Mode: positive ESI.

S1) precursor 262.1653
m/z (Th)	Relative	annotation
56.050	91	C3H6N+
61.011	23
67.055	94	C5H7+
69.070	57	C5H9+
70.066	48	C4H8N+
76.040	38
81.070	86	C6H9+
86.097	55	C5H12N+
95.086	25
104.053	240
109.102	686	C8H13+
110.105	56
123.117	999	C9H15+
124.121	95
126.022	120
137.097	23
151.112	70	C10H15O+
169.123	101	C10H17O2+ loss of C2H7NO3
178.054	29
206.049	96
226.144	23
244.155	61	C12H22NO4+ loss of H2O
Call: Ion formula probably C12H24NO5+. This spectrum alone may not be enough to confirm it. Confidence 0.68. Retention 1.5 min.

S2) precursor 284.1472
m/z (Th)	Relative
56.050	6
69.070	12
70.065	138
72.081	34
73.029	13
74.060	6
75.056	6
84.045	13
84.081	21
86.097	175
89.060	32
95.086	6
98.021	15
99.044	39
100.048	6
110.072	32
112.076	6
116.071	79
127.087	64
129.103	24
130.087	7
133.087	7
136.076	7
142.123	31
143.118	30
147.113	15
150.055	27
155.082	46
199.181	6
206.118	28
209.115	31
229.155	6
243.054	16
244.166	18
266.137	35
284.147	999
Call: Precursor loses H2O to 266.137, C2H5NO2 to 209.115. Low-mass fragments fit 147.113 C6H15N2O2+, 143.118 C7H15N2O+, 142.123 C8H16NO+, 129.103 C6H13N2O+, 127.087 C6H11N2O+, 116.071 C5H10NO2+, 110.072 C5H8N3+, 99.044 C5H7O2+, 89.060 C4H9O2+, 86.097 C5H12N+, 84.081 C5H10N+, 84.045 C4H6NO+, 73.029 C3H5O2+, 72.081 C4H10N+, 70.065 C4H8N+, 69.070 C5H9+. Ranked ion formulas (unconfirmed): C12H23NNaO5+ 0.11. Retention 1.5 min.

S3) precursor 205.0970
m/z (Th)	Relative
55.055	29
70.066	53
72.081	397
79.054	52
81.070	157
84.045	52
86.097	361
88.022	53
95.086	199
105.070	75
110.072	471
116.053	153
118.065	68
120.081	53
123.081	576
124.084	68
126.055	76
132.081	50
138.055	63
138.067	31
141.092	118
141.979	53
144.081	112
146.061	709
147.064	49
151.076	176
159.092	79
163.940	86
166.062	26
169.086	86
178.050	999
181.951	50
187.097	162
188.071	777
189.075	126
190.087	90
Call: [M+H]+ of C11H12N2O2, probably Tryptophan, NC(Cc1c[nH]c2ccccc12)C(=O)O. Retention 1.5 min.

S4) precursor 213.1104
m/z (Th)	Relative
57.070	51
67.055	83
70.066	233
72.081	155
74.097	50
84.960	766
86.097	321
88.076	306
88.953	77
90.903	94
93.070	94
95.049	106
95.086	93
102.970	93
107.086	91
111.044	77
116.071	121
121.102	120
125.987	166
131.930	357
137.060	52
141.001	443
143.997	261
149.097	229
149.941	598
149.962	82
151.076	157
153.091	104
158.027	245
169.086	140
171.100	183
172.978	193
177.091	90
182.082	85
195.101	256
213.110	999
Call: Precursor loses H2O to 195.101, C2H2O to 171.100. Low-mass fragments fit 107.086 C8H11+, 95.086 C7H11+, 95.049 C6H7O+, 93.070 C7H9+, 88.076 C4H10NO+, 74.097 C4H12N+, 72.081 C4H10N+, 70.066 C4H8N+, 57.070 C4H9+. Retention 1.6 min.

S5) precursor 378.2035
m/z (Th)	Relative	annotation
56.050	34
69.070	32
70.066	999	C4H8N+
71.069	47
72.081	234	C4H10N+
74.060	40	C3H8NO+
84.045	39
84.081	63	C5H10N+
86.097	479	C5H12N+
102.055	31
104.053	61
110.072	103	C5H8N3+
116.071	103	C5H10NO2+
120.081	82	C8H10N+
129.103	40	C6H13N2O+
130.087	29
136.076	201	C8H10NO+
143.118	41	C7H15N2O+
150.059	52
159.092	25
169.134	28
170.060	29
183.114	37
185.093	111	C8H13N2O3+
201.124	76	C9H17N2O3+
213.088	58	C9H13N2O4+
215.139	563	C10H19N2O3+
216.143	36
229.119	33
231.098	66	C9H15N2O5+
233.129	95	C13H17N2O2+
261.124	74	C14H17N2O3+
265.086	28
378.202	88	precursor
Call: Tentatively Tyr-Pro-Val, CC(C)C(NC(=O)C1CCCN1C(=O)C(N)Cc1ccc(O)cc1)C(=O)O or a related isomer (C19H27N3O5, [M+H]+). Confidence 0.64. Retention 1.8 min.
Ranked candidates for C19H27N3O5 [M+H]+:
- Tyr-Pro-Val, CC(C)C(NC(=O)C1CCCN1C(=O)C(N)Cc1ccc(O)cc1)C(=O)O, p=64%
- Pro-Tyr-Val, CC(C)C(NC(=O)C(Cc1ccc(O)cc1)NC(=O)C1CCCN1)C(=O)O, p=3%
- other, p=33%

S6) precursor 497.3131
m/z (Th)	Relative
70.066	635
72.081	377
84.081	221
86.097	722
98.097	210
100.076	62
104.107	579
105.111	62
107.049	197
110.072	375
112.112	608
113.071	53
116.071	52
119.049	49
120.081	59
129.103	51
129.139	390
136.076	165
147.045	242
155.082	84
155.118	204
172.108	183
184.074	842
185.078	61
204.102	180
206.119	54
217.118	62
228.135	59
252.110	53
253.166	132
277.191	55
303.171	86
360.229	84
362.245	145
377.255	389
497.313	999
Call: Low-mass fragments fit 172.108 C7H14N3O2+, 155.118 C8H15N2O+, 155.082 C7H11N2O2+, 136.076 C8H10NO+, 129.139 C7H17N2+, 129.103 C6H13N2O+, 120.081 C8H10N+, 116.071 C5H10NO2+, 113.071 C5H9N2O+, 112.112 C7H14N+, 110.072 C5H8N3+, 107.049 C7H7O+, 104.107 C5H14NO+, 100.076 C5H10NO+, 98.097 C6H12N+, 86.097 C5H12N+, 84.081 C5H10N+, 72.081 C4H10N+, 70.066 C4H8N+. Ranked ion formulas (unconfirmed): C28H41N4O4+ 0.15. Retention 1.9 min.

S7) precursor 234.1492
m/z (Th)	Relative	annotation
57.034	31	C3H5O+
59.050	81	C3H7O+
72.081	37	C4H10N+
74.060	14
84.081	13
86.097	50	C5H12N+
120.081	31	C8H10N+
122.060	13
137.084	47	C8H11NO+•
139.076	25	C8H11O2+ loss of C6H9N
147.068	36
148.076	238	C9H10NO+ loss of C5H10O
149.060	16	C9H9O2+ loss of C5H11N
149.080	25
150.092	57	C9H12NO+ loss of C5H8O
152.947	47
159.065	384
162.092	16	C10H12NO+ loss of C4H8O
163.099	30
164.108	11
167.070	16
170.958	33
176.108	260	C11H14NO+ loss of C3H6O
177.111	16
188.108	43	C12H14NO+ loss of C2H6O
190.123	44	C12H16NO+ loss of C2H4O
192.103	59	C11H14NO2+ loss of C3H6
192.139	292	C12H18NO+ loss of C2H2O
193.143	30
193.931	32
201.116	31
204.103	30	C12H14NO2+ loss of C2H6
206.155	11
216.139	274	C14H18NO+ loss of H2O
217.142	56
234.149	999	precursor
Call: Composition C14H20NO2+; not identified further. Confidence 0.97. Retention 1.9 min.

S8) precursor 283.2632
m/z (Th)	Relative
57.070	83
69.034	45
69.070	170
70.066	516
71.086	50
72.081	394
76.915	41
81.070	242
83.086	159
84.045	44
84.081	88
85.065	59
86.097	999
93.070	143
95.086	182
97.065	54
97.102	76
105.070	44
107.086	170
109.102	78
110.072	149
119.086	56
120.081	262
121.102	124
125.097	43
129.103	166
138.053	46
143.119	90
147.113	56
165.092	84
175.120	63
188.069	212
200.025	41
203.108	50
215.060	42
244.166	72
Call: Low-mass fragments fit 109.102 C8H13+, 97.102 C7H13+, 97.065 C6H9O+, 95.086 C7H11+, 85.065 C5H9O+, 83.086 C6H11+, 81.070 C6H9+, 72.081 C4H10N+, 71.086 C5H11+, 70.066 C4H8N+, 69.070 C5H9+, 57.070 C4H9+. Retention 2.0 min.

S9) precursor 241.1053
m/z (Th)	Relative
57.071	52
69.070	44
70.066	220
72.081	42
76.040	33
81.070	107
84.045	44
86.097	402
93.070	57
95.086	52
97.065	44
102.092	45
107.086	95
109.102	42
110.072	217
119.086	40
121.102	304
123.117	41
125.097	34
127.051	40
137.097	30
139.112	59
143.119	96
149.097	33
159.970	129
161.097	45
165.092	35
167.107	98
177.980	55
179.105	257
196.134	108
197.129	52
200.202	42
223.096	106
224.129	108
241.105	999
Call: Precursor loses H2O to 223.096. Low-mass fragments fit 139.112 C9H15O+, 125.097 C8H13O+, 110.072 C5H8N3+, 109.102 C8H13+, 102.092 C5H12NO+, 97.065 C6H9O+, 95.086 C7H11+, 86.097 C5H12N+, 84.045 C4H6NO+, 81.070 C6H9+, 76.040 C2H6NO2+, 72.081 C4H10N+, 70.066 C4H8N+, 69.070 C5H9+, 57.071 C4H9+. Retention 2.1 min.

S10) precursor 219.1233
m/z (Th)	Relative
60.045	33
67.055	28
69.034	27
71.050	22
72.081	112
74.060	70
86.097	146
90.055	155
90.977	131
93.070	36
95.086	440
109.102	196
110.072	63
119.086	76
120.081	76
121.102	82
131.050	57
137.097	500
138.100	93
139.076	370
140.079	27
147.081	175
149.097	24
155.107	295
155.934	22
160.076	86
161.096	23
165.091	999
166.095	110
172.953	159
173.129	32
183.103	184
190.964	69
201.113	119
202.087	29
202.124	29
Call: Precursor loses H2O to 201.113, 2 H2O to 183.103, 3 H2O to 165.091, CH2O2 + H2O to 155.107. Low-mass fragments fit 155.107 C9H15O2+, 120.081 C8H10N+, 110.072 C5H8N3+, 109.102 C8H13+, 95.086 C7H11+, 86.097 C5H12N+, 74.060 C3H8NO+, 72.081 C4H10N+. Retention 2.2 min.

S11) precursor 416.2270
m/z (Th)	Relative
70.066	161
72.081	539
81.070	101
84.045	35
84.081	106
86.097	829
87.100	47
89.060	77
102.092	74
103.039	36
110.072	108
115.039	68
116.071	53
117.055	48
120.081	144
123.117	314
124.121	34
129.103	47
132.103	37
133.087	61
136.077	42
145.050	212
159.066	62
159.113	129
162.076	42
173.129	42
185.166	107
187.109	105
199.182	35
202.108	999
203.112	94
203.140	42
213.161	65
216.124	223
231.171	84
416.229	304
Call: Low-mass fragments fit 145.050 C6H9O4+, 133.087 C6H13O3+, 123.117 C9H15+, 120.081 C8H10N+, 116.071 C5H10NO2+, 115.039 C5H7O3+, 110.072 C5H8N3+, 102.092 C5H12NO+, 89.060 C4H9O2+, 86.097 C5H12N+, 84.081 C5H10N+, 81.070 C6H9+, 72.081 C4H10N+, 70.066 C4H8N+. Retention 2.2 min.

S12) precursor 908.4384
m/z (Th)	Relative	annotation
60.045	213	C2H6NO+
70.066	999	C4H8N+
71.069	41
72.081	350	C4H10N+
84.045	178	C4H6NO+
101.071	283	C4H9N2O+
102.055	94	C4H8NO2+
118.087	82	C5H12NO2+
136.076	487	C8H10NO+
141.103	88	C7H13N2O+
159.113	75	C7H15N2O2+
171.077	51	C7H11N2O3+
181.061	333	C8H9N2O3+
181.098	109	C9H13N2O2+
183.114	251	C9H15N2O2+
199.072	119
228.135	818	C10H18N3O3+
229.119	516	C10H17N2O4+
230.122	53
233.129	811	C13H17N2O2+
234.132	112
246.145	306	C10H20N3O4+
250.083	154	C11H12N3O4+
261.124	404	C14H17N2O3+
262.128	45
268.093	108	C11H14N3O5+
278.150	86	C14H20N3O3+
286.104	189	C11H16N3O6+
292.130	145	C14H18N3O4+
304.114	49
339.167	39
385.173	54
389.183	341
390.187	59
506.263	519
507.266	129
Call: Ion formula probably C40H62N9O15+. Confidence 0.57. Retention 2.2 min.

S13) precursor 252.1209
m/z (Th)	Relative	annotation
55.055	17	C4H7+
67.055	38	C5H7+
69.070	13	C5H9+
71.050	10	C4H7O+
79.055	63	C6H7+
81.070	57	C6H9+
83.049	16	C5H7O+
84.081	11	C5H10N+
86.097	36	C5H12N+
87.044	11	C4H7O2+
91.054	50	C7H7+
93.070	81	C7H9+
95.049	11	C6H7O+
95.086	38	C7H11+
98.022	12	C2H5NNaO2+
105.070	81	C8H9+
107.086	13	C8H11+
110.072	12
119.086	59	C9H11+
120.081	16	C8H10N+
121.065	14	C8H9O+
131.086	11	C10H11+
133.066	11	C9H9O+
133.102	53	C10H13+
136.062	39
145.102	38
147.081	34	C10H11O+
147.117	130
161.132	16
171.117	49
189.128	31
207.139	105
216.139	15
217.122	14
234.149	96
252.121	999	precursor
Call: Ion C11H19NNaO4+, likely [M+Na]+ of C11H19NO4; structure open. Class: Carboxylic acids and derivatives. Another ion of the same compound would help confirm this. Confidence 0.83. Retention 2.3 min.

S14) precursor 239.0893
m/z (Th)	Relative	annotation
67.055	49	C5H7+
69.070	39	C5H9+
71.050	70	C4H7O+
81.070	133	C6H9+
81.963	32
83.049	50	C5H7O+
84.081	31
86.097	45
93.070	122	C7H9+
95.086	51	C7H11+
107.049	37	C7H7O+
107.086	400	C8H11+
109.065	44	C7H9O+
109.102	71	C8H13+
119.086	118	C9H11+
121.102	110	C9H13+
127.076	55	C7H11O2+
130.066	42
133.102	196
135.081	125	C9H11O+
135.117	41
137.097	62	C9H13O+
147.117	50
151.112	63
162.038	32
163.112	40
175.149	171
176.152	53
193.087	41
193.160	158
195.100	560	C9H16NaO3+ loss of CO2
196.135	35
220.079	35
221.117	44
223.156	33
239.090	999	precursor
Call: Ion formula probably C10H16NaO5+. This spectrum alone may not be enough to confirm it. Confidence 0.78. Retention 2.3 min.

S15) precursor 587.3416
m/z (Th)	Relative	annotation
70.066	448	C4H8N+
72.081	360	C4H10N+
84.045	101	C4H6NO+
86.097	999	C5H12N+
87.100	22
101.071	134	C4H9N2O+
102.055	79	C4H8NO2+
110.072	29
118.087	52	C5H12NO2+
120.081	64	C8H10N+
129.067	23
129.103	24
131.118	34
136.076	65	C8H10NO+
143.118	75	C7H15N2O+
158.092	24
159.092	25
173.129	78	C8H17N2O2+
183.113	106	C9H15N2O2+
199.109	27
199.181	57	C11H23N2O+
201.124	186	C9H17N2O3+
211.109	79	C10H15N2O3+
213.161	24
215.139	91	C10H19N2O3+
217.118	206	C9H17N2O4+
226.082	32
228.135	179	C10H18N3O3+
229.119	167	C10H17N2O4+
242.150	66	C11H20N3O3+
243.134	28
244.093	56	C9H14N3O5+
246.145	23
258.145	102	C11H20N3O4+
340.150	27
357.177	120	C15H25N4O6+
Call: Ion formula probably C26H47N6O9+. Confidence 0.61. Retention 2.4 min.

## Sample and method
Sample origin: Mus musculus
Instrument: Q-Exactive
Material: feces
Dataset: assorted dataset
Keywords: hypoxia atherosclerosis sleep apnea
